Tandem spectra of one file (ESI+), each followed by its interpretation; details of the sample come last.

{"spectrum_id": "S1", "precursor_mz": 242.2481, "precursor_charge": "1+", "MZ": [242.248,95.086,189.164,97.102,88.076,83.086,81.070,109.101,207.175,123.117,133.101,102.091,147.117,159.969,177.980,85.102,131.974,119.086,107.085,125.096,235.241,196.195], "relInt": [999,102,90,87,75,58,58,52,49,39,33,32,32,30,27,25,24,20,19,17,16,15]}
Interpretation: Likely formula C15H31NO ([M+H]+, ion C15H32NO+). (p = 0.86). RT = 331 s.
Peak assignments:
  m/z 81.070 C6H9+ (loss of C9H23NO)
  m/z 83.086 C6H11+ (loss of C9H21NO)
  m/z 85.102 C6H13+ (loss of C9H19NO)
  m/z 88.076 C4H10NO+ (loss of C11H22)
  m/z 95.086 C7H11+ (loss of C8H21NO)
  m/z 97.102 C7H13+ (loss of C8H19NO)
  m/z 102.091 C5H12NO+ (loss of C10H20)
  m/z 107.085 C8H11+ (loss of C7H21NO)
  m/z 109.101 C8H13+ (loss of C7H19NO)
  m/z 123.117 C9H15+ (loss of C6H17NO)
  m/z 125.096 C8H13O+ (loss of C7H19N)
  m/z 242.248 precursor

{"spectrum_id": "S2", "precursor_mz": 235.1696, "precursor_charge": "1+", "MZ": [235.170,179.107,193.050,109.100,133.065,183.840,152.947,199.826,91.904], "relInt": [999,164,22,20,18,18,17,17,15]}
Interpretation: Likely formula C15H22O2 ([M+H]+, ion C15H23O2+). (p = 0.85). RT = 313 s.
Peak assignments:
  m/z 109.100 C8H13+ (loss of C7H10O2)
  m/z 133.065 C9H9O+ (loss of C6H14O)
  m/z 179.107 C11H15O2+ (loss of C4H8)
  m/z 235.170 precursor

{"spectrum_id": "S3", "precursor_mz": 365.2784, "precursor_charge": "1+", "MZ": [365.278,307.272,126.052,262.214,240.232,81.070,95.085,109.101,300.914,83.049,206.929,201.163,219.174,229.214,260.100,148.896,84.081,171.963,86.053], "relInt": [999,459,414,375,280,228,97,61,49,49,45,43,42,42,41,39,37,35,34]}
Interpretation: Likely Lauramidopropyl betaine, CCCCCCCCCCCC(=O)NCCC[N+](C)(C)CC(=O)[O-] or a close isomer (C19H38N2O3, [M+Na]+). Class: Carboxylic acids and derivatives. (p = 0.90). RT = 255 s.
Possible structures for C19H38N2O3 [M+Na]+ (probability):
  Lauramidopropyl betaine, CCCCCCCCCCCC(=O)NCCC[N+](C)(C)CC(=O)[O-] 90%
  something else 10%
Peak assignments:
  m/z 81.070 C6H9+
  m/z 83.049 C5H7O+
  m/z 84.081 C5H10N+
  m/z 95.085 C7H11+
  m/z 109.101 C8H13+
  m/z 126.052 C4H9NNaO2+
  m/z 240.232 C15H30NO+ (loss of C4H8NNaO2)
  m/z 262.214 C15H29NNaO+ (loss of C4H9NO2)
  m/z 307.272 C17H36N2NaO+ (loss of C2H2O2)
  m/z 365.278 precursor

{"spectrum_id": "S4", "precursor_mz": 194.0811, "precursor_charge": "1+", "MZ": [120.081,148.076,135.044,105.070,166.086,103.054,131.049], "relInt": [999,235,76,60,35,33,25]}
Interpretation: [M+H]+ of C10H11NO3; best candidate, uncertain: Phenylacetylglycine, O=C(O)CNC(=O)Cc1ccccc1. (p = 0.61). RT = 131 s.
Possible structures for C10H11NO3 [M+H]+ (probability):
  Phenylacetylglycine, O=C(O)CNC(=O)Cc1ccccc1 61%
  N-Formyl-phenylalanine, O=CNC(Cc1ccccc1)C(=O)O 8%
  something else 31%
Peak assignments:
  m/z 105.070 C8H9+ (loss of C2H3NO3)
  m/z 120.081 C8H10N+ (loss of C2H2O3)
  m/z 135.044 C8H7O2+ (loss of C2H5NO)
  m/z 148.076 C9H10NO+ (loss of CH2O2)

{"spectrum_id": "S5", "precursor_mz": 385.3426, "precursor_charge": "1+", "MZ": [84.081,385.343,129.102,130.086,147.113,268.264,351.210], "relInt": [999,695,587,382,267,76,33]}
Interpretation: Likely Lys-C16:0, CCCCCCCCCCCCCCCC(=O)NC(CCCCN)C(=O)O or a close isomer (C22H44N2O3, [M+H]+). Class: Carboxylic acids and derivatives. (p = 0.76). RT = 304 s.
Possible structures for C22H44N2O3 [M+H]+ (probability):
  Lys-C16:0, CCCCCCCCCCCCCCCC(=O)NC(CCCCN)C(=O)O 76%
  2-amino-6-(hexadecanoylamino)hexanoic acid, CCCCCCCCCCCCCCCC(=O)NCCCCC(N)C(=O)O 4%
  something else 20%
Peak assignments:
  m/z 84.081 C5H10N+
  m/z 129.102 C6H13N2O+
  m/z 130.086 C6H12NO2+
  m/z 147.113 C6H15N2O2+
  m/z 268.264 C17H34NO+ (loss of C5H11NO2)
  m/z 385.343 precursor

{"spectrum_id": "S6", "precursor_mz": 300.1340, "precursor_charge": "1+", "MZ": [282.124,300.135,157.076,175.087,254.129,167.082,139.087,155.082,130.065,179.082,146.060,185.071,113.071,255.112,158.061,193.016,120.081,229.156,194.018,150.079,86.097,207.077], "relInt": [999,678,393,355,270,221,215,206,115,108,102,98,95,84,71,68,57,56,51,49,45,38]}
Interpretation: [M+H]+ of C16H17N3O3; a weak lead is O=C1C2CC3(O)c4ccccc4NC3N2C(=O)C2CCCN12 or something close to it. (p = 0.51). RT = 127 s.
Possible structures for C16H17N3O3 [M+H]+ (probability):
  O=C1C2CC3(O)c4ccccc4NC3N2C(=O)C2CCCN12 51%
  something else 49%
Peak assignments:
  m/z 86.097 C5H12N+
  m/z 113.071 C5H9N2O+ (loss of C11H9NO2)
  m/z 120.081 C8H10N+ (loss of C8H8N2O3)
  m/z 130.065 C9H8N+ (loss of C7H10N2O3)
  m/z 139.087 C7H11N2O+ (loss of C9H7NO2)
  m/z 146.060 C9H8NO+ (loss of C7H10N2O2)
  m/z 155.082 C7H11N2O2+ (loss of C9H7NO)
  m/z 157.076 C10H9N2+ (loss of C6H9NO3)
  m/z 158.061 C10H8NO+ (loss of C6H10N2O2)
  m/z 167.082 C8H11N2O2+ (loss of C8H7NO)
  m/z 175.087 C10H11N2O+ (loss of C6H7NO2)
  m/z 179.082 C9H11N2O2+ (loss of C7H7NO)
  m/z 185.071 C11H9N2O+ (loss of C5H9NO2)
  m/z 254.129 C15H16N3O+ (loss of CH2O2)
  m/z 255.112 C15H15N2O2+ (loss of CH3NO)
  m/z 282.124 C16H16N3O2+ (loss of H2O)
  m/z 300.135 precursor

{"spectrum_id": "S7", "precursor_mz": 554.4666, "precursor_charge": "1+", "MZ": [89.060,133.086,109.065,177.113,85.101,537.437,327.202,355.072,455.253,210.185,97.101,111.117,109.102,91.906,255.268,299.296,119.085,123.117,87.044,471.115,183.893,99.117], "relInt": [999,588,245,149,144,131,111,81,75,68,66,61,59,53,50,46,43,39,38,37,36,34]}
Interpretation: [M+NH4]+ of C29H60O8; a weak lead is CCCCCCCCCCCCCCCOCCOCCOCCOCCOCCOCCOCCO or something close to it. (p = 0.50). RT = 349 s.
Possible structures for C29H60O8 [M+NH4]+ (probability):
  CCCCCCCCCCCCCCCOCCOCCOCCOCCOCCOCCOCCO 42%
  something else 58%
Peak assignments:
  m/z 85.101 C6H13+
  m/z 97.101 C7H13+
  m/z 109.065 C7H9O+
  m/z 109.102 C8H13+
  m/z 111.117 C8H15+
  m/z 119.085 C9H11+
  m/z 210.185 C13H24NO+
  m/z 255.268 C17H35O+
  m/z 299.296 C19H39O2+
  m/z 327.202 C14H31O8+
  m/z 537.437 C29H61O8+ (loss of NH3)

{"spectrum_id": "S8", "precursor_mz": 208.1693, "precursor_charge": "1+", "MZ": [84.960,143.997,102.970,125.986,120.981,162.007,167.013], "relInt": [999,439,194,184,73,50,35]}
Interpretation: Best ion formula, uncertain: C13H22NO+. This ion alone may not settle the call. Some main peaks are unassigned, so the spectrum may be mixed. RT = 223 s

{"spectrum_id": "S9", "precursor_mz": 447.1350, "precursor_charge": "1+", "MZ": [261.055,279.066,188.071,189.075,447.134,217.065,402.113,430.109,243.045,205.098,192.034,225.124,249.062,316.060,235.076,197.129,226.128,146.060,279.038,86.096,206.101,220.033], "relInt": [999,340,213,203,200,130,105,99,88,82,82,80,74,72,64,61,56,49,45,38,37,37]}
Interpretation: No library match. Tentative formulas, best first: C20H23N4O6S+ 0.37. Losses from the precursor: CH3NO to 402.113. RT = 73 s

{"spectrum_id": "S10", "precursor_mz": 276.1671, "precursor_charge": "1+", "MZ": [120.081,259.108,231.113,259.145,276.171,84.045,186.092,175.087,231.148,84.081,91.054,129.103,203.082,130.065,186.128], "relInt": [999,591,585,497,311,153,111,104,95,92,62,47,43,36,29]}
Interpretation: Best ion formula, uncertain: C10H22N5O4+. This spectrum alone may not be enough to confirm it. RT = 69 s

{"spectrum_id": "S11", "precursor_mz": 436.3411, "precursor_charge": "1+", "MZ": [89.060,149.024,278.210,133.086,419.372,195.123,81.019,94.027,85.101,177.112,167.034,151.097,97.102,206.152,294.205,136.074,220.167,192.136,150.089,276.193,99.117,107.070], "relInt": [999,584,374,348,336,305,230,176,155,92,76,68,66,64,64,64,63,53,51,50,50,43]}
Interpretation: Best ion formula, uncertain: C24H47NNaO4+. (p = 0.65). RT = 356 s.
Peak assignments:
  m/z 81.019 CH5O4+
  m/z 85.101 C6H13+
  m/z 94.027 C3H5NNaO+
  m/z 97.102 C7H13+
  m/z 99.117 C7H15+
  m/z 107.070 C4H11O3+
  m/z 136.074 C6H11NNaO+
  m/z 150.089 C7H13NNaO+
  m/z 151.097 C6H15O4+
  m/z 192.136 C10H19NNaO+
  m/z 206.152 C11H21NNaO+
  m/z 220.167 C12H23NNaO+
  m/z 276.193 C15H27NNaO2+ (loss of C9H20O2)
  m/z 278.210 C15H29NNaO2+ (loss of C9H18O2)
  m/z 294.205 C15H29NNaO3+ (loss of C9H18O)

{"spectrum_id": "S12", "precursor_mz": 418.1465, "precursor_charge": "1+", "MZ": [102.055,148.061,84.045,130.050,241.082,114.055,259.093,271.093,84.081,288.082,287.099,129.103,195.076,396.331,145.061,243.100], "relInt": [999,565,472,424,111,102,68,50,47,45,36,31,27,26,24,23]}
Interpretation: Likely formula C16H23N3O10 ([M+H]+, ion C16H24N3O10+). (p = 0.80). RT = 42 s.
Peak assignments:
  m/z 84.045 C4H6NO+
  m/z 84.081 C5H10N+
  m/z 102.055 C4H8NO2+
  m/z 114.055 C5H8NO2+
  m/z 130.050 C5H8NO3+
  m/z 148.061 C5H10NO4+
  m/z 241.082 C10H13N2O5+ (loss of C6H11NO5)
  m/z 259.093 C10H15N2O6+ (loss of C6H9NO4)
  m/z 271.093 C11H15N2O6+ (loss of C5H9NO4)
  m/z 288.082 C10H14N3O7+ (loss of C6H10O3)

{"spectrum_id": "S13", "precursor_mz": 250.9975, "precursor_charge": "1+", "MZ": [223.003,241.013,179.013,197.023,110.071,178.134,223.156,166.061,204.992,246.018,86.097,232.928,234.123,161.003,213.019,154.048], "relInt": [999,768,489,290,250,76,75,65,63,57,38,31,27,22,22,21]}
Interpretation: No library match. Formula: undetermined. Losses from the precursor: CO to 223.003. RT = 52 s

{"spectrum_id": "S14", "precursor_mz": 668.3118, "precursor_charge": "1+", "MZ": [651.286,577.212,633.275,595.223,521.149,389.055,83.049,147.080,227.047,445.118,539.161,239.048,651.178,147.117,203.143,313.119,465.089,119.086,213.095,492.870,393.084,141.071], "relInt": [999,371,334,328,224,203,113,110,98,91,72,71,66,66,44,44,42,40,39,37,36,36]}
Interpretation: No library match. Formula: undetermined. Losses from the precursor: NH3 to 651.286, H2O + NH3 to 633.275. By mass alone: 147.117 C11H15+, 83.049 C5H7O+. RT = 332 s

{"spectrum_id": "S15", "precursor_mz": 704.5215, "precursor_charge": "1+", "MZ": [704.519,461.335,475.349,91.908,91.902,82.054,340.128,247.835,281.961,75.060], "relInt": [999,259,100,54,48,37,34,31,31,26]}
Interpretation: Best ion formula, uncertain: C38H75NO8P+. This scan alone may not settle the call. RT = 305 s

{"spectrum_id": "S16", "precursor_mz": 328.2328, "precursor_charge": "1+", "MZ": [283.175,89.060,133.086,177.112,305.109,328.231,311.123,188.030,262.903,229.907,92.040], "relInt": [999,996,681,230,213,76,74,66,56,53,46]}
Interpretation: [M+NH4]+ of C14H30O7; best candidate, uncertain: CCOCCOCCOCCOCCOCCOCCO. (p = 0.62). RT = 89 s.
Possible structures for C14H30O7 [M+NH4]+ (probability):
  CCOCCOCCOCCOCCOCCOCCO 62%
  something else 38%
Peak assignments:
  m/z 89.060 C4H9O2+
  m/z 133.086 C6H13O3+ (loss of C8H21NO4)
  m/z 177.112 C8H17O4+ (loss of C6H17NO3)
  m/z 283.175 C12H27O7+ (loss of C2H7N)
  m/z 328.231 precursor

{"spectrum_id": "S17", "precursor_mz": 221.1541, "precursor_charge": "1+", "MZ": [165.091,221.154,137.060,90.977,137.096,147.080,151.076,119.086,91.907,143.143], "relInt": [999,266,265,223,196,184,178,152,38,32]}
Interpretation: [M+H]+ of C14H20O2; best candidate, uncertain: 2,6-Di-tert-butyl-1,4-benzoquinone, CC(C)(C)C1=CC(=O)C=C(C(C)(C)C)C1=O. (p = 0.63). RT = 309 s.
Possible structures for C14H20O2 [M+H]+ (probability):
  2,6-Di-tert-butyl-1,4-benzoquinone, CC(C)(C)C1=CC(=O)C=C(C(C)(C)C)C1=O 63%
  CC(C)(C)C1=CC(=O)C(C(C)(C)C)=CC1=O 7%
  2,2,5,7,8-Pentamethyl-6-chromanol, Cc1c(C)c2c(c(C)c1O)CCC(C)(C)O2 6%
  2,6-di(butan-2-yl)cyclohexa-2,5-diene-1,4-dione, CCC(C)C1=CC(=O)C=C(C(C)CC)C1=O 4%
  something else 20%
Peak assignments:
  m/z 119.086 C9H11+ (loss of C5H10O2)
  m/z 137.060 C8H9O2+ (loss of C6H12)
  m/z 137.096 C9H13O+ (loss of C5H8O)
  m/z 147.080 C10H11O+ (loss of C4H10O)
  m/z 151.076 C9H11O2+ (loss of C5H10)
  m/z 165.091 C10H13O2+ (loss of C4H8)
  m/z 221.154 precursor

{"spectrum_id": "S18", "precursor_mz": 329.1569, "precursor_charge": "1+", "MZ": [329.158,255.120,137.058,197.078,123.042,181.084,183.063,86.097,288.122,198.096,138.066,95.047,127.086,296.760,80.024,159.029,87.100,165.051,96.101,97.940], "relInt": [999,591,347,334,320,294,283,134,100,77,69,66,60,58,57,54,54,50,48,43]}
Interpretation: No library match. Formula: undetermined. By mass alone: 138.066 C6H8N3O+, 86.097 C5H12N+. Possible markers: 86.097 (leucine or isoleucine immonium). RT = 151 s

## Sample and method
Organism: Bacillus subtilis
MS platform: Q Exactive
Study design: Bacillus subtilis variants recovered before (pre-ST) and after (post-ST) coculture with the soil fungus Setophoma terrestris were profiled by LC-MS/MS. The study asks how the metabolome changed, notably lipopeptides, and what drives the gain of antifungal activity. Many runs here (Bsub4_N) are bioactivity-guided fractions.
Data set: Bacillus-Fungus interaction IV
MassIVE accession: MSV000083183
